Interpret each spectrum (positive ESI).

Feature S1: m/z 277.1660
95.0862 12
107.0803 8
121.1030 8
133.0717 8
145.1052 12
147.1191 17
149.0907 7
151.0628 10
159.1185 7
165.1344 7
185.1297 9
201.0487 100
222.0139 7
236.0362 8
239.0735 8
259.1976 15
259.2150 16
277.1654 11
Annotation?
Fragments with one fitting formula: 95.0862 C7H11+. No confident formula. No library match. tR 5.4 min.

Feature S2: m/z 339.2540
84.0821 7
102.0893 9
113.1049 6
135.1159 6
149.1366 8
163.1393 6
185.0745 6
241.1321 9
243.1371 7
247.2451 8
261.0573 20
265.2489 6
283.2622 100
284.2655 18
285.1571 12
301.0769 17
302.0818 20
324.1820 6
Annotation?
Best ion formula, uncertain: C20H35O4+. This scan alone may not settle the call. tR 6.0 min.

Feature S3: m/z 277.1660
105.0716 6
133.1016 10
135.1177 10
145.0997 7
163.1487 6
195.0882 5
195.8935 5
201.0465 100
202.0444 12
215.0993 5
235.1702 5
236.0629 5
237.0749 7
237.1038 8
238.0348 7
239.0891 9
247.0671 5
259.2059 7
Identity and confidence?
Fragments with one fitting formula: 133.1016 C10H13+. No confident formula. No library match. tR 4.5 min.

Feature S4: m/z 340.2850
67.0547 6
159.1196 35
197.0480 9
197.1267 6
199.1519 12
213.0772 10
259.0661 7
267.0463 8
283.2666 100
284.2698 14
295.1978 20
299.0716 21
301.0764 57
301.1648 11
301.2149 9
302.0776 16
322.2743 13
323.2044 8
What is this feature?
Precursor loses H2O to 322.2743. Best ion formula, uncertain: C20H38NO3+. tR 5.7 min.

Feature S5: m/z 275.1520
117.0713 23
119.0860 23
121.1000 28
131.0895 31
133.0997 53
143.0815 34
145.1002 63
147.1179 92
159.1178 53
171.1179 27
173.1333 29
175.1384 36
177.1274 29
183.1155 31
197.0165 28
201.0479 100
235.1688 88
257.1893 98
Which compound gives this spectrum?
Fragments with one fitting formula: 159.1178 C12H15+, 147.1179 C11H15+, 143.0815 C6H11N2O2+. No confident formula. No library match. tR 5.1 min.

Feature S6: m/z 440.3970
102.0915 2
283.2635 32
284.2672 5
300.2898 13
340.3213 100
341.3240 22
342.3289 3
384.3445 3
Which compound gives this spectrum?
No confident formula. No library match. tR 5.7 min.

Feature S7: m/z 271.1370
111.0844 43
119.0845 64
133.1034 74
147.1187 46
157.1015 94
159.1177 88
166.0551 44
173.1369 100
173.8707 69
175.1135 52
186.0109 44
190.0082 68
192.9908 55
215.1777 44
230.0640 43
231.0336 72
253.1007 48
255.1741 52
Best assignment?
Best ion formula, uncertain: C14H23O3S+. tR 5.0 min.

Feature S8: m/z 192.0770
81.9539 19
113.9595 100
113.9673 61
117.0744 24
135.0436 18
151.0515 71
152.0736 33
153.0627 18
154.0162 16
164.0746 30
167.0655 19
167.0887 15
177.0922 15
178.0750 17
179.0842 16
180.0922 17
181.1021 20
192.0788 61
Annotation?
Best ion formula, uncertain: C9H10N3O2+. This scan alone may not settle the call. tR 4.9 min.

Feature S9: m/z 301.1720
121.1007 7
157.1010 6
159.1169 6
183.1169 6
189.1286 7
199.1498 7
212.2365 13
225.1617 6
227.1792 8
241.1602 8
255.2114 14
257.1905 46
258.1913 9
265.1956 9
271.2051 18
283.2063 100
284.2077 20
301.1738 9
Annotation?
Fragments with one fitting formula: 159.1169 C12H15+, 157.1010 C12H13+, 121.1007 C9H13+. No confident formula. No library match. tR 5.3 min.

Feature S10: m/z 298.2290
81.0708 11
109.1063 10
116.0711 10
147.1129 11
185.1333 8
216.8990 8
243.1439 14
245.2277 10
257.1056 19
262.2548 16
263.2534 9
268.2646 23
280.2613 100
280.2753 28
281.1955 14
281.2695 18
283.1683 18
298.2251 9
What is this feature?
Fragments with one fitting formula: 81.0708 C6H9+. No confident formula. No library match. tR 4.8 min.

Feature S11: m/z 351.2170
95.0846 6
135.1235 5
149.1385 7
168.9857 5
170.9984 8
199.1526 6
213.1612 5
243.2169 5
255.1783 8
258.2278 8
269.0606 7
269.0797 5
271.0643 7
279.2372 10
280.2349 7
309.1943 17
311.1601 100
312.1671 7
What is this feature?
Best ion formula, uncertain: C20H31O5+. This scan alone may not settle the call. tR 6.0 min.

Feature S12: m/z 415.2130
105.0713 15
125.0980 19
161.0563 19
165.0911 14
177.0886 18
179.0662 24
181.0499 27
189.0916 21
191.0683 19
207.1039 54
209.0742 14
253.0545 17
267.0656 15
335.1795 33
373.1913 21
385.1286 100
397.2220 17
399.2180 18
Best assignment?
Best ion formula, uncertain: C24H31O6+. Some main peaks are unassigned, so the spectrum may be mixed. tR 4.6 min.

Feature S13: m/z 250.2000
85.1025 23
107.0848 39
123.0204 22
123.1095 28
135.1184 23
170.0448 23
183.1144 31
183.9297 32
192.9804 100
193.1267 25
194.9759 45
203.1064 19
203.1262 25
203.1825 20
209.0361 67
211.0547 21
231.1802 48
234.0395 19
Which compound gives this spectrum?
No confident formula. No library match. tR 5.0 min.

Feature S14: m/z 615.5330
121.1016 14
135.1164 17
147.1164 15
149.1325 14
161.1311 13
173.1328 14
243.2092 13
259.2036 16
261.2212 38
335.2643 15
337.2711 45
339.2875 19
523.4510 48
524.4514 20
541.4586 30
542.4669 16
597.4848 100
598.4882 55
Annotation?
Fragments with one fitting formula: 173.1328 C13H17+, 147.1164 C11H15+, 135.1164 C10H15+. No confident formula. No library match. tR 6.0 min.

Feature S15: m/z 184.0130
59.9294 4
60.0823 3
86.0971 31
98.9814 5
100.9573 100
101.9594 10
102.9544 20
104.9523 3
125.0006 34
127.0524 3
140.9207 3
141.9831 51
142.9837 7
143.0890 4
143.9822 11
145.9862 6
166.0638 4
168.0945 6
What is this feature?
Likely inorganic or metal-containing ion. Confidence 0.80. tR 5.7 min.

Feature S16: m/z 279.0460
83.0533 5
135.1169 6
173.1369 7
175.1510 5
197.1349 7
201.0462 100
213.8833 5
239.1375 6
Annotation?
Candidate ion formulas, none certain: C14H13Cl2N2+ (score 0.42, explains 37%). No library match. tR 5.2 min.

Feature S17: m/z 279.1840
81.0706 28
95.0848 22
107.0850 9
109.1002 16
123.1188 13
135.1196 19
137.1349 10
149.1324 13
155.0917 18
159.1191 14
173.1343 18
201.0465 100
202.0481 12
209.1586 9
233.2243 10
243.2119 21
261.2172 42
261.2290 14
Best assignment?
Fragments with one fitting formula: 149.1324 C11H17+, 107.0850 C8H11+, 81.0706 C6H9+. No confident formula. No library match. tR 5.9 min.

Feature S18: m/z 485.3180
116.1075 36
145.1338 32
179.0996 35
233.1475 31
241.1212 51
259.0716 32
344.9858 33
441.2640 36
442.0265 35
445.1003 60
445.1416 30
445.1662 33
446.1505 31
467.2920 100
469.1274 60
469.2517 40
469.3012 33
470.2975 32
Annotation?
Fragments with one fitting formula: 145.1338 C7H17N2O+, 116.1075 C6H14NO+. No confident formula. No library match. tR 4.5 min.

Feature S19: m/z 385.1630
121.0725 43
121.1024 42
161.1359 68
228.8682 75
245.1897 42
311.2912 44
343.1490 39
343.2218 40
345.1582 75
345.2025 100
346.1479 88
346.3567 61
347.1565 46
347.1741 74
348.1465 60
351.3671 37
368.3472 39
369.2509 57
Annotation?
Best ion formula, uncertain: C20H26NaO6+. tR 6.0 min.

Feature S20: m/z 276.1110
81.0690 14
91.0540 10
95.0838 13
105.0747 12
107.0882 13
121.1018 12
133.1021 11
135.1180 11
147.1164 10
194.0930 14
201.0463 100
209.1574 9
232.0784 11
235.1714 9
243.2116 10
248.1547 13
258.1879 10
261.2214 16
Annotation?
Fragments with one fitting formula: 133.1021 C10H13+, 121.1018 C9H13+, 91.0540 C7H7+. No confident formula. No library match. tR 5.9 min.

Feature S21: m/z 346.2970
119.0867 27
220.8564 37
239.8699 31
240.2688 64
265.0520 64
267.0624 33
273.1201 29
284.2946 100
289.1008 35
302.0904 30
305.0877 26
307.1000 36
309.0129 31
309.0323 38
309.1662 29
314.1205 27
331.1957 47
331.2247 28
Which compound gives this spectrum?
Best ion formula, uncertain: C19H40NO4+. This scan alone may not settle the call. tR 5.0 min.

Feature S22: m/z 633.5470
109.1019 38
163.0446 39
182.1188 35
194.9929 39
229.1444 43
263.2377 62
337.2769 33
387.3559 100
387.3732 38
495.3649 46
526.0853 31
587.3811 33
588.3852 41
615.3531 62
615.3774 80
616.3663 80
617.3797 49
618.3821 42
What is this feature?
Best ion formula, uncertain: C40H73O5+. Some main peaks are unassigned, so the spectrum may be mixed. tR 5.7 min.

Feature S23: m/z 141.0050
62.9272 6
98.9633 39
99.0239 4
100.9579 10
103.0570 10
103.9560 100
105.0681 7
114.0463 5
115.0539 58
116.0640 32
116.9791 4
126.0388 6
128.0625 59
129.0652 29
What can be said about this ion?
Likely inorganic or metal-containing ion. This scan alone may not settle the call. Confidence 0.78. tR 5.8 min.

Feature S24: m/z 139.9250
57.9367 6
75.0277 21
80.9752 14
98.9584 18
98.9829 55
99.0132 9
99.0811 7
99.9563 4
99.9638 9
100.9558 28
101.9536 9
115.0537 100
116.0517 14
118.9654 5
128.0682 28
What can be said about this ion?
Likely inorganic or metal-containing ion. Confidence 0.80. tR 5.9 min.

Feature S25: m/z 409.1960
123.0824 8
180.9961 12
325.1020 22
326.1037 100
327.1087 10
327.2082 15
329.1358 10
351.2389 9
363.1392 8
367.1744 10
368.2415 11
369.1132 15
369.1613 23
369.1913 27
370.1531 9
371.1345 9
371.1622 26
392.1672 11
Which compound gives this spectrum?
Candidate ion formulas, none certain: C20H29N2O7+ (score 0.24, explains 30%). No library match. tR 4.6 min.

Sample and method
Sample origin: Lecanicillium psalliotae
MS platform: Xevo TQ MS
Medium: brown rice
Strain: H35
Study: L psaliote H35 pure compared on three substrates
